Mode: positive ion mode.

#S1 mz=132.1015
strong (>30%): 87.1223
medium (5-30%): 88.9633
Best ion formula, uncertain: C6H14NO2+. Much of the strong signal is not assigned to this ion. tR 296 s.

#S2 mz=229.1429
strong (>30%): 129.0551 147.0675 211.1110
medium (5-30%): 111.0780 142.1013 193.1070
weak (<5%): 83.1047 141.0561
Best ion formula, uncertain: C12H21O4+. A better scan would help confirm this. Much of the strong signal is not assigned to this ion. tR 305 s.

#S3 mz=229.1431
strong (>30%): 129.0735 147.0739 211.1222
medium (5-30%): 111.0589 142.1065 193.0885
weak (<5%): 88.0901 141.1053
Best ion formula, uncertain: C12H21O4+. A better scan would help confirm this. Much of the strong signal is not assigned to this ion. tR 301 s.

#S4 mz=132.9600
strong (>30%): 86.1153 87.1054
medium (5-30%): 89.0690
Likely inorganic or metal-containing ion. A better scan would help confirm this. tR 304 s.

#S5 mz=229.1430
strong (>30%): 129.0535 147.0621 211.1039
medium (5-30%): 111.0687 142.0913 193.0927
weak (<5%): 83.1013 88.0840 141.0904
Ion formula C12H21O4+; adduct and structure open. A better scan would help confirm this. Much of the strong signal is not assigned to this ion. tR 295 s.

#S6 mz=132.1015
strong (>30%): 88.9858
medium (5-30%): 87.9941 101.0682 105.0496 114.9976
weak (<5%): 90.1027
Best ion formula, uncertain: C6H14NO2+. Much of the strong signal is not assigned to this ion. tR 298 s.

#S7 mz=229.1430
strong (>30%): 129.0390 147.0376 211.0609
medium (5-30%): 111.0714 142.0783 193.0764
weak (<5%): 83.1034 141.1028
Best ion formula, uncertain: C12H21O4+. A better scan would help confirm this. Much of the strong signal is not assigned to this ion. tR 294 s.

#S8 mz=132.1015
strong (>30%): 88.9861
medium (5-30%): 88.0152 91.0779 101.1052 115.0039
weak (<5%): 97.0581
Best ion formula, uncertain: C6H14NO2+. A better scan would help confirm this. Much of the strong signal is not assigned to this ion. tR 302 s.

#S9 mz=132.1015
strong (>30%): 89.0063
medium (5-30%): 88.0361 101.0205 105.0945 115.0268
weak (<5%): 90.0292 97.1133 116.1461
Best ion formula, uncertain: C6H14NO2+. Much of the strong signal is not assigned to this ion. tR 294 s.

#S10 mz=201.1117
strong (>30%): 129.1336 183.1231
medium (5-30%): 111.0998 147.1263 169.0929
Best ion formula, uncertain: C10H17O4+. A better scan would help confirm this. Much of the strong signal is not assigned to this ion. tR 299 s.

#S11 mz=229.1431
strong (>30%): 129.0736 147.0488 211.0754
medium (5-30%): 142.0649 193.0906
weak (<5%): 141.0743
Ion formula C12H21O4+; adduct and structure open. A better scan would help confirm this. Much of the strong signal is not assigned to this ion. tR 302 s.

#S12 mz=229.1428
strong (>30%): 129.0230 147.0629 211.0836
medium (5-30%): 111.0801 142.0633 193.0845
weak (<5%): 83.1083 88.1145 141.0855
Best ion formula, uncertain: C12H21O4+. A better scan would help confirm this. Much of the strong signal is not assigned to this ion. tR 300 s.

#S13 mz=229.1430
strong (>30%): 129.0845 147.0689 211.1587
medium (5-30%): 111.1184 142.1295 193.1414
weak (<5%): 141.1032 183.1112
Ion formula C12H21O4+; adduct and structure open. A better scan would help confirm this. Much of the strong signal is not assigned to this ion. tR 299 s.

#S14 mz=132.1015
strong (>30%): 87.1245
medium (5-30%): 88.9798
Best ion formula, uncertain: C6H14NO2+. A better scan would help confirm this. Much of the strong signal is not assigned to this ion. tR 301 s.

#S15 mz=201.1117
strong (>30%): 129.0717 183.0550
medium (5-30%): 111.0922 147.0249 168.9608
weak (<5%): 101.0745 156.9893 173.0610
Best ion formula, uncertain: C10H17O4+. A better scan would help confirm this. Much of the strong signal is not assigned to this ion. tR 293 s.

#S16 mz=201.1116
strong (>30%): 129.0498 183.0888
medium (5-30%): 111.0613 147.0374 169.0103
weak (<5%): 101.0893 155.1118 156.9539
Best ion formula, uncertain: C10H17O4+. A better scan would help confirm this. Much of the strong signal is not assigned to this ion. tR 300 s.

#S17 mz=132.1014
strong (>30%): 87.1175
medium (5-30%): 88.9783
Best ion formula, uncertain: C6H14NO2+. A better scan would help confirm this. Much of the strong signal is not assigned to this ion. tR 300 s.

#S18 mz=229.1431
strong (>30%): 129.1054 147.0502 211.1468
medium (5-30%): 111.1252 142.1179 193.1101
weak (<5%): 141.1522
Best ion formula, uncertain: C12H21O4+. A better scan would help confirm this. Much of the strong signal is not assigned to this ion. tR 297 s.

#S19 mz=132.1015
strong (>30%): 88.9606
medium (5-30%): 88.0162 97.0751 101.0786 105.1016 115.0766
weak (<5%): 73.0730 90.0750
Best ion formula, uncertain: C6H14NO2+. A better scan would help confirm this. Much of the strong signal is not assigned to this ion. tR 299 s.

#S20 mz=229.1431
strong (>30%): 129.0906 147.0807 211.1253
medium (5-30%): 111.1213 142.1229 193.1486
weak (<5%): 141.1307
Best ion formula, uncertain: C12H21O4+. A better scan would help confirm this. Much of the strong signal is not assigned to this ion. tR 296 s.

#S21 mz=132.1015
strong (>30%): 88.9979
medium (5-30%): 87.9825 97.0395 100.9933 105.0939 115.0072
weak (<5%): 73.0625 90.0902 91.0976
Best ion formula, uncertain: C6H14NO2+. A better scan would help confirm this. Much of the strong signal is not assigned to this ion. tR 295 s.

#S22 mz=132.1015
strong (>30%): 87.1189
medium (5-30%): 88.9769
Best ion formula, uncertain: C6H14NO2+. A better scan would help confirm this. Much of the strong signal is not assigned to this ion. tR 297 s.

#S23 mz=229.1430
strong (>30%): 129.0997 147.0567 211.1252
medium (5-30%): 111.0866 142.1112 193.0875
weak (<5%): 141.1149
Best ion formula, uncertain: C12H21O4+. A better scan would help confirm this. Much of the strong signal is not assigned to this ion. tR 298 s.

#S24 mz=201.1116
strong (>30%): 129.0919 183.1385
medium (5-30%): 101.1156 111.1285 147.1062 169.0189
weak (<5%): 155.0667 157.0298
Best ion formula, uncertain: C10H17O4+. A better scan would help confirm this. Much of the strong signal is not assigned to this ion. tR 305 s.

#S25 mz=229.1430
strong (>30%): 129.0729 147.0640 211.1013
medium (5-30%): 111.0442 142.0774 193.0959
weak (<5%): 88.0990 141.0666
Best ion formula, uncertain: C12H21O4+. A better scan would help confirm this. Much of the strong signal is not assigned to this ion. tR 304 s.

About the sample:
Sample origin: Homo sapiens
Instrument: LTQ Orbitrap Velos (Thermo Scientific)
Material: maternal plasma
Dataset: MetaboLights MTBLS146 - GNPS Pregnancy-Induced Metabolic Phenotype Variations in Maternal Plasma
Tags: Homo sapiens
